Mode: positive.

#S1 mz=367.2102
{"moz": [85.0648,93.0699,95.0491,95.0855,99.0440,109.0649,234.1239,235.1264,267.1567,309.1675,331.1911,349.1628,349.1975,367.2103], "rel": [2,2,2,2,3,3,13,3,7,5,2,4,5,100], "ion": ["C5H9O+","C7H9+","C6H7O+","C7H11+","C5H7O2+","C7H9O+","","","C13H24NaO4+","C15H26NaO5+ (loss of C3H6O)","","","C18H30NaO5+ (loss of H2O)","C18H32NaO6+ (precursor)"]}
Call: Best ion formula, uncertain: C18H32NaO6+. This spectrum alone may not be enough to confirm it. (p = 0.55). Observed at 132 s.

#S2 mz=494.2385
{"moz": [85.0285,97.0285,107.0491,127.0390,131.0492,133.0648,145.0497,177.0911,211.0752,225.0915,237.0912,267.1568,279.1376,297.1480], "rel": [28,8,18,8,14,45,12,16,18,12,15,13,100,61], "ion": ["C4H5O2+","C5H5O2+","C7H7O+","C6H7O3+","C9H7O+","C9H9O+","C6H9O4+","C11H13O2+","C14H11O2+","C15H13O2+","C16H13O2+","","","C19H21O3+"]}
Call: C25H36NO9+; most likely C25H32O9 as [M+NH4]+. No structure assigned. Class: Lignan glycosides. (p = 0.98). Observed at 133 s.
Chance of each structure for C25H32O9 [M+NH4]+: OCC1OC(Oc2ccc3cc2Oc2ccc(cc2)CCC(O)CC(O)CC3)C(O)C(O)C1O (in silico) (0.10); something else (0.90)

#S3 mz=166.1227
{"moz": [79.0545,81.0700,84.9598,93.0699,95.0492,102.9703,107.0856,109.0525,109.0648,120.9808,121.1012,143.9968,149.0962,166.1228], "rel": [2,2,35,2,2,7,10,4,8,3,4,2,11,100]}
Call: Composition C10H16NO+; not identified further. Observed at 135 s.

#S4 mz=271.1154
{"moz": [99.0441,108.0444,109.0648,125.0961,127.0754,135.0804,153.0911,156.0114,159.0806,193.1224,217.1225,219.1019,235.1329,271.1156], "rel": [19,11,9,8,9,9,7,36,10,8,7,10,11,100], "ion": ["C5H7O2+","","C7H9O+","","C7H11O2+","","C9H13O2+","","","","","","","C11H20NaO6+ (precursor)"]}
Call: Best ion formula, uncertain: C11H20NaO6+. Another ion of the same compound would help confirm this. (p = 0.85). Observed at 135 s.

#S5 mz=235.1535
{"moz": [55.0548,57.0340,67.0546,69.0339,69.0702,79.0545,81.0701,83.0494,83.0857,97.1013,107.0856,125.0961,143.1068,217.1436], "rel": [32,4,8,7,8,19,12,3,28,94,29,100,28,47], "ion": ["C4H7+","","C5H7+","C4H5O+","C5H9+","C6H7+","C6H9+","","C6H11+","C7H13+","C8H11+","","C8H15O2+ (loss of C3H8O3)","C11H21O4+ (loss of H2O)"]}
Call: Tentatively the lipid MG 8:0;O (C11H22O5, [M+H]+). (p = 0.77). Observed at 136 s.

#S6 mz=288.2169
{"moz": [59.0496,97.0650,99.0442,107.0855,109.0649,149.0962,163.0753,167.0703,167.1065,195.1019,207.1382,225.1484,235.1331,253.1436], "rel": [76,34,83,34,33,54,38,74,40,49,100,41,47,53], "ion": ["C3H7O+","C6H9O+","C5H7O2+","C8H11+","C7H9O+","C10H13O+","","","","","C13H19O2+ (loss of C2H11NO2)","C13H21O3+ (loss of C2H9NO)","",""]}
Call: C15H30NO4+; most likely C15H26O4 as [M+NH4]+. No structure assigned. A better scan would help confirm this. (p = 0.75). Observed at 136 s.

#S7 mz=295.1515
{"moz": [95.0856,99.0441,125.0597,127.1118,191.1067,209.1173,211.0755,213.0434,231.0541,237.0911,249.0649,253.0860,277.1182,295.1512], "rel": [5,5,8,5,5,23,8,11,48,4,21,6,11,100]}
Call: Best ion formula, uncertain: C14H24NaO5+. A better scan would help confirm this. Observed at 137 s.

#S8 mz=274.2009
{"moz": [95.0491,95.0855,99.0440,107.0855,111.0805,125.0962,193.1226,195.1010,209.1175,211.1329,215.1281,221.1177,239.1280,274.2010], "rel": [10,6,7,6,10,7,6,6,9,8,100,14,23,36], "ion": ["C6H7O+","C7H11+","C5H7O2+","C8H11+","C7H11O+","","C12H17O2+ (loss of C2H11NO2)","","","C12H19O3+ (loss of C2H9NO)","C11H19O4+ (loss of C3H9N)","","","C14H28NO4+ (precursor)"]}
Call: C14H28NO4+; most likely C14H28NO4 as [M]+. No structure assigned. (p = 0.83). Observed at 137 s.
Chance of each structure for C14H28NO4 [M]+: 2-(8-carboxyoctanoyloxy)ethyl-trimethylazanium, C[N+](C)(C)CCOC(=O)CCCCCCCC(=O)O (in silico) (0.11); something else (0.89)

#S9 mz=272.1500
{"moz": [95.0491,97.0649,99.0441,127.0754,149.0963,159.0805,173.0961,177.0911,213.0432,219.1018,231.0540,237.1121,249.0649,255.1223], "rel": [18,68,70,46,20,76,40,20,18,100,70,62,27,48], "ion": ["C6H7O+","C6H9O+","C5H7O2+","C7H11O2+","C10H13O+","C11H11O+","C12H13O+ (loss of CH9NO4)","C11H13O2+ (loss of C2H9NO3)","","C13H15O3+ (loss of 2 H2O + NH3)","","C13H17O4+ (loss of H2O + NH3)","","C13H19O5+ (loss of NH3)"]}
Call: C13H22NO5+; most likely C13H18O5 as [M+NH4]+. No structure assigned. (p = 0.75). Observed at 138 s.

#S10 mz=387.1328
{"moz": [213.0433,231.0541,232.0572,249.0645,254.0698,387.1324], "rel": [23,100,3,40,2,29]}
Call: Candidate ion formulas, none certain: C23H19N2O4+, score 0.16; C15H23N4O6S+, score 0.12. Observed at 139 s.

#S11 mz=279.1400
{"moz": [81.0701,107.0491,116.0620,117.0699,123.0441,131.0491,135.0804,199.0755,211.0755,223.0754,225.0912,237.0911,238.0961,279.1396], "rel": [9,14,6,11,6,9,10,12,76,8,66,66,6,100], "ion": ["C6H9+","C7H7O+","","C9H9+","C7H7O2+","C9H7O+","","C13H11O2+ (loss of C6H8)","C14H11O2+ (loss of C5H8)","C15H11O2+ (loss of C4H8)","C15H13O2+ (loss of C4H6)","C16H13O2+ (loss of C3H6)","","C19H19O2+ (precursor)"]}
Call: C19H19O2+; most likely C19H18O2 as [M+H]+. No structure assigned. (p = 0.89). Observed at 140 s.
Chance of each structure: Oc1ccc2cc1Oc1ccc(cc1)CCC=CC=CC2 as [M+H]+ (0.30); Oc1ccc2cc1Oc1ccc(cc1)CCC=CC(O)CC2 as [M+H-H2O]+ (0.05); something else (0.65)

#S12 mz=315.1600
{"moz": [81.0701,99.0441,107.0491,131.0492,133.0646,135.0802,161.0963,199.0759,211.0755,225.0912,237.0911,241.0860,279.1376,280.1415], "rel": [5,8,9,11,5,5,6,9,73,31,25,9,100,7], "ion": ["C6H9+","C5H7O2+","C7H7O+","C9H7O+","C9H9O+","","C11H13O+","C13H11O2+","C14H11O2+","C15H13O2+ (loss of C4H10O2)","C16H13O2+ (loss of C3H10O2)","C15H13O3+ (loss of C4H10O)","C19H19O2+ (loss of 2 H2O)",""]}
Call: C19H23O4+; most likely C19H22O4 as [M+H]+. No structure assigned. (p = 0.88). Observed at 140 s.
Chance of each structure for C19H22O4 [M+H]+: Oc1ccc2cc1Oc1ccc(cc1)CCC(O)CC(O)CC2 (0.18); Oc1ccc2cc1Oc1ccc(cc1)CCCCC(O)C(O)C2 (in silico) (0.05); something else (0.77)

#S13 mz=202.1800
{"moz": [71.0858,107.0855,109.0648,121.1012,143.1067,144.1100,149.0961,167.1067,185.1172,202.1801], "rel": [3,7,2,3,100,4,9,25,3,15], "ion": ["","C8H11+ (loss of C3H13NO2)","","","C8H15O2+ (loss of C3H9N)","","","","","C11H24NO2+ (precursor)"]}
Call: [M]+ of C11H24NO2, probably Hexanoylcholine, CCCCCC(=O)OCC[N+](C)(C)C. Class: Organonitrogen compounds. (p = 0.72). Observed at 140 s.
Chance of each structure for C11H24NO2 [M]+: Hexanoylcholine, CCCCCC(=O)OCC[N+](C)(C)C (0.72); something else (0.28)

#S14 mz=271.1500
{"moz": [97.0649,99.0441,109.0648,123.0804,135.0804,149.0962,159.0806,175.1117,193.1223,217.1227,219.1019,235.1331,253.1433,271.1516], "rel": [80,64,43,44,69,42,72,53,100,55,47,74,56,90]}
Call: Unassigned. Observed at 141 s.

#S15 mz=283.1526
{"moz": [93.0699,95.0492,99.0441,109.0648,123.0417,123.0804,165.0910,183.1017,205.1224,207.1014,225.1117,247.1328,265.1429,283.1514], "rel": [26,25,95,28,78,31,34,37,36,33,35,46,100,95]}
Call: Mass differences fit H2O to 265.1429, 2 H2O to 247.1328. Small ions: 93.0699 C7H9+. Observed at 143 s.

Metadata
Organism: Homo sapiens
Acquired on: Q Exactive
Study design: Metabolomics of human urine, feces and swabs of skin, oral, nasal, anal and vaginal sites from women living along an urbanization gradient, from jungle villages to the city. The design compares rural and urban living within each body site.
Clinical group: healthy
Extract: ethanol-water (9:1)
Method: C18 positive ESI, Q Exactive
Material: nasal cavity
Title: Amerindians UrbanizationGradient
Keywords: feces, urine, skin, urban
Repository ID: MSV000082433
